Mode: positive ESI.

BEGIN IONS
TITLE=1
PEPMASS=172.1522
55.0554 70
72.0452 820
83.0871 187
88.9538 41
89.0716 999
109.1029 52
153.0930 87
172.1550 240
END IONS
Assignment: Ion C9H19N2O+, likely [M+H]+ of C9H18N2O; structure open. The selected precursor is its M+1 isotope peak. It comes off at 8.7 min.

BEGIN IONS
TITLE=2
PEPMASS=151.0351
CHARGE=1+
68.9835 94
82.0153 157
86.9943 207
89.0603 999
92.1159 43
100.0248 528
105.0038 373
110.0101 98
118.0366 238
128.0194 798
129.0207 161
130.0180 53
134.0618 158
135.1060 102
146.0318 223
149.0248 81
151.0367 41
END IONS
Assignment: Reads as magnesium adduct ion (MgC5H7N2O2+). A better scan would help confirm this. It comes off at 8.8 min.

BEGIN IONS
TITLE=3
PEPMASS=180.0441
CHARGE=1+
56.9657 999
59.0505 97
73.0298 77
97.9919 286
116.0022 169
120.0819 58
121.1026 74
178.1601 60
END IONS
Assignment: Reads as calcium adduct ion (CaC6H10N3O+). It comes off at 8.9 min.

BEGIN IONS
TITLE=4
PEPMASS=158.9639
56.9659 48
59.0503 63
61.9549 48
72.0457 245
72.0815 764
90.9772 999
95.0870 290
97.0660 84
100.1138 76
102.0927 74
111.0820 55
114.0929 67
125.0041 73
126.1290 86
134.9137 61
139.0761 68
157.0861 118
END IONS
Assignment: No confident match or formula. It comes off at 8.9 min.

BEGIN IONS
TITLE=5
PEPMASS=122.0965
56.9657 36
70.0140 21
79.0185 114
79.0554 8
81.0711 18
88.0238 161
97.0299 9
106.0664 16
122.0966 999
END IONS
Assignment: Best ion formula, uncertain: C8H12N+. A better scan would help confirm this. It comes off at 8.9 min.

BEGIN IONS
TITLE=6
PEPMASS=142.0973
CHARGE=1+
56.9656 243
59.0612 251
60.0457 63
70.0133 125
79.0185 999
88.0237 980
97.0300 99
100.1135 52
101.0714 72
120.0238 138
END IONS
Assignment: Ion C6H12N3O+, likely [M+H]+ of C6H11N3O; structure open. Much of the strong signal is not assigned to this ion. It comes off at 8.9 min.

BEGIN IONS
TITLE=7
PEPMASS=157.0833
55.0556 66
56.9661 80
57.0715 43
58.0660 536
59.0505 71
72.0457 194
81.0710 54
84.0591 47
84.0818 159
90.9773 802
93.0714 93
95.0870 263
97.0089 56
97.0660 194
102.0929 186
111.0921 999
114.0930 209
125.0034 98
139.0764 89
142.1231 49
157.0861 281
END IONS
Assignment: Fragments with one fitting formula: 111.0921 C6H11N2+, 59.0505 C3H7O+. It comes off at 8.9 min.

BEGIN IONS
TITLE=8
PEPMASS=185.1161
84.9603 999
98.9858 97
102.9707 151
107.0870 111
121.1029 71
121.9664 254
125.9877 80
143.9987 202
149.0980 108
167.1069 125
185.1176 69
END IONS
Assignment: Neutral losses: H2O to 167.1069. It comes off at 8.9 min.

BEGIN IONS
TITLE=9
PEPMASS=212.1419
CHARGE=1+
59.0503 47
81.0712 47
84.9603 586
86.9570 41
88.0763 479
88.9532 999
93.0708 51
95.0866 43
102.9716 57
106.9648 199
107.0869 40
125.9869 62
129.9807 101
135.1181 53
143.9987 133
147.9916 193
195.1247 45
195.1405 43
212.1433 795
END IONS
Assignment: Best ion formula, uncertain: C13H19NNa+. This ion alone may not settle the call. Much of the strong signal is not assigned to this ion. It comes off at 8.9 min.

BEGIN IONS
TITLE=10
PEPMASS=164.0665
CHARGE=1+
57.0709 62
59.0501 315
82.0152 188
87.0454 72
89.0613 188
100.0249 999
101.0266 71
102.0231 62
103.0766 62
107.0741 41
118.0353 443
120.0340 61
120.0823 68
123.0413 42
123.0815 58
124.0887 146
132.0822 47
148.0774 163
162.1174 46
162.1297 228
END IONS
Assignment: Reads as magnesium adduct ion (MgC6H10N3O+). A better scan would help confirm this. It comes off at 8.9 min.

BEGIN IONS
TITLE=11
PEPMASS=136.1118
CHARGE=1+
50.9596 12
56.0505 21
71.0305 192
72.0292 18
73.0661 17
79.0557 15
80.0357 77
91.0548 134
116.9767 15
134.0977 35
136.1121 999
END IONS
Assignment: The ion is C9H14N+. It comes off at 8.9 min.

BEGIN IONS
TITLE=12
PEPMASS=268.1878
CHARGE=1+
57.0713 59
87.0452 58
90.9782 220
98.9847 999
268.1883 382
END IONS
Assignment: Fragments with one fitting formula: 87.0452 C4H7O2+, 57.0713 C4H9+. It comes off at 9.0 min.

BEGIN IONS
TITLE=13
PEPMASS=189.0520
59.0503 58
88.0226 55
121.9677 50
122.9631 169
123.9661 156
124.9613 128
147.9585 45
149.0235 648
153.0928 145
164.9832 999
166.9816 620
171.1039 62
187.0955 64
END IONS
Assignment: Best ion formula, uncertain: C6H14KO4+. This ion alone may not settle the call. Much of the strong signal is not assigned to this ion. It comes off at 9.0 min.

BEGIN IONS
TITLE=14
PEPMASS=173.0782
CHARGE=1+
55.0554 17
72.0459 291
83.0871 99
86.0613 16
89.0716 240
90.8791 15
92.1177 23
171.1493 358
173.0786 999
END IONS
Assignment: The ion is C6H14NaO4+. This ion alone may not settle the call. It comes off at 9.0 min.

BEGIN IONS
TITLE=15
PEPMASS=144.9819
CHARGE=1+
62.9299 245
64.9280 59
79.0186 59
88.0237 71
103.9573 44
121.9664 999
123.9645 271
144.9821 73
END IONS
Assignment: Reads as inorganic or metal-containing ion. It comes off at 9.0 min.

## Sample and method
Study organism: Law enforcement seizures, Powder
Preparation in this study: Powders dissolved in methanol (1 mg/mL), diluted 1000-fold (about 1 mg/L). LC-HRMS in positive mode on Q Exactive (data-dependent acquisition) and Xevo G2-S QTOF (data-independent acquisition).
Study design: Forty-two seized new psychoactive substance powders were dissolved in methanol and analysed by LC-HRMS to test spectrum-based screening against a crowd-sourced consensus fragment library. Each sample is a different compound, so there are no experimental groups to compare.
Extract: methanol
Material: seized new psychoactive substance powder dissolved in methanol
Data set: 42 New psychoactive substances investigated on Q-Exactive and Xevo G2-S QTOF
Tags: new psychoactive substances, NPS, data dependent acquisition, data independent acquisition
